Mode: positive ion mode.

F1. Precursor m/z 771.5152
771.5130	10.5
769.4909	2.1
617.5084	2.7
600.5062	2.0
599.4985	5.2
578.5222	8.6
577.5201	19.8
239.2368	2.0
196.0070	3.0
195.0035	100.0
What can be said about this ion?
Ion C40H77NaO10P+, likely [M+Na]+ of C40H77O10P; structure open. Likely class: Glycerophospholipids. Estimated probability 0.89. RT = 8.7 min.
Peak assignments: 195.0035 = C3H9NaO6P+ | 771.5130 = C40H77NaO10P+ (precursor)

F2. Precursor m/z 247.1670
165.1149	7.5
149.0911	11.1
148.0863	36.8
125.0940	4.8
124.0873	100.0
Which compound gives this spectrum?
Ion formula probably C12H19N6+. Estimated probability 0.74. RT = 9.1 min.
Peak assignments: 124.0873 = C6H10N3+ | 165.1149 = C8H13N4+

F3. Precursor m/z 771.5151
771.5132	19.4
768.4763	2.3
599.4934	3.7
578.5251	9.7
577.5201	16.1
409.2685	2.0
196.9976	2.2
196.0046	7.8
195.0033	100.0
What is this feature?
Ion C40H77NaO10P+, likely [M+Na]+ of C40H77O10P; structure open. Likely class: Glycerophospholipids. Estimated probability 0.89. RT = 8.7 min.
Peak assignments: 195.0033 = C3H9NaO6P+ | 771.5132 = C40H77NaO10P+ (precursor)

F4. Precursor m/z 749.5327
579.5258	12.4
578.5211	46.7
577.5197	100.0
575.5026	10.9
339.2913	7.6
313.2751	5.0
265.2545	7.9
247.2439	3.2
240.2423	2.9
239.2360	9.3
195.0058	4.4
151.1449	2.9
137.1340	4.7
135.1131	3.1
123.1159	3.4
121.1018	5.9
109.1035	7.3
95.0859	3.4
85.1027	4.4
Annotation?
Ion formula probably C40H78O10P+. RT = 9.3 min.
Peak assignments: 85.1027 = C6H13+ | 121.1018 = C9H13+ | 137.1340 = C10H17+ | 195.0058 = C5H8O6P+ | 265.2545 = C18H33O+ | 313.2751 = C19H37O3+ | 339.2913 = C21H39O3+ | 575.5026 = C37H67O4+ | 577.5197 = C37H69O4+

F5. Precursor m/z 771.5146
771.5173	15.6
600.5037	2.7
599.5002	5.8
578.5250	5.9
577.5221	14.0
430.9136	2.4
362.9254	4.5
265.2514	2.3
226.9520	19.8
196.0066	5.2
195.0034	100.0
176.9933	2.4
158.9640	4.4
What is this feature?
Ion C40H77NaO10P+, likely [M+Na]+ of C40H77O10P; structure open. Likely class: Glycerophospholipids. Estimated probability 0.87. RT = 9.3 min.
Peak assignments: 195.0034 = C3H9NaO6P+ | 771.5173 = C40H77NaO10P+ (precursor)

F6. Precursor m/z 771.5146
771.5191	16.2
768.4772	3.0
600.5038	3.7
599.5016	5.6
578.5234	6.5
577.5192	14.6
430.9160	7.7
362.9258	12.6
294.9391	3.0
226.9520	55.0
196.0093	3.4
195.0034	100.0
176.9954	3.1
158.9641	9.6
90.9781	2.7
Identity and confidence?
Ion formula probably C40H77NaO10P+. RT = 9.3 min.
Peak assignments: 195.0034 = C3H9NaO6P+ | 771.5191 = C40H77NaO10P+ (precursor)

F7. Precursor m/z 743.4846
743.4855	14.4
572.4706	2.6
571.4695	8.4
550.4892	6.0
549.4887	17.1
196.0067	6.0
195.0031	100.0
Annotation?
Ion C38H73NaO10P+, likely [M+Na]+ of C38H73O10P; structure open. Likely class: Glycerophospholipids. This scan alone may not settle the call. Estimated probability 0.90. RT = 8.8 min.
Peak assignments: 195.0031 = C3H9NaO6P+ | 743.4855 = C38H73NaO10P+ (precursor)

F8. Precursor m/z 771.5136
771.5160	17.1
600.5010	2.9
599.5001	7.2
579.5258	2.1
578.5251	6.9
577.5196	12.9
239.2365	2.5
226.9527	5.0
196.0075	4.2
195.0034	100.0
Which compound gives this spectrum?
Ion C40H77NaO10P+, likely [M+Na]+ of C40H77O10P; structure open. Likely class: Glycerophospholipids. Estimated probability 0.89. RT = 9.3 min.
Peak assignments: 195.0034 = C3H9NaO6P+ | 771.5160 = C40H77NaO10P+ (precursor)

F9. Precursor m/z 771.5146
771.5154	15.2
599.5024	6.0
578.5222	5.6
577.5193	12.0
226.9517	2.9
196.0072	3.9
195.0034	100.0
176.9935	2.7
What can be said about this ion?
Ion C40H77NaO10P+, likely [M+Na]+ of C40H77O10P; structure open. Likely class: Glycerophospholipids. Estimated probability 0.89. RT = 9.2 min.
Peak assignments: 195.0034 = C3H9NaO6P+ | 771.5154 = C40H77NaO10P+ (precursor)

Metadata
Organism: Escherichia coli
Instrument: impact HD
Study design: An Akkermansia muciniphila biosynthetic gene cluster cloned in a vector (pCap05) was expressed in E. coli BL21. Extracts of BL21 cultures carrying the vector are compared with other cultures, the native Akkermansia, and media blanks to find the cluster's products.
This injection: genotype: carries pCap05 vector with Akkermansia BGC; extract: methanol-water (4:1); strain: BL21
Data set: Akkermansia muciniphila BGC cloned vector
